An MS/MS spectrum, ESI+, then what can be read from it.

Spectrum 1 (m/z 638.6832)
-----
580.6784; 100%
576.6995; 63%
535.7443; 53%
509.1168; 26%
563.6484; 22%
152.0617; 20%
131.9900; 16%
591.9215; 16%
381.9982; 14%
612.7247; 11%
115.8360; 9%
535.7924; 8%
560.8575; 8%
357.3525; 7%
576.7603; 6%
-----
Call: Reads as inorganic or metal-containing ion. Estimated probability 0.65. It comes off at 27 s.

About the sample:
Organism: Homo sapiens
MS platform: 6540 Q-TOF LC/MS
Sample metadata: treatment: IL-12/IL-18 cytokines; material: MAIT cells (CD161+ TCR Va7.2+), intracellular extract; time: 16 h
Title: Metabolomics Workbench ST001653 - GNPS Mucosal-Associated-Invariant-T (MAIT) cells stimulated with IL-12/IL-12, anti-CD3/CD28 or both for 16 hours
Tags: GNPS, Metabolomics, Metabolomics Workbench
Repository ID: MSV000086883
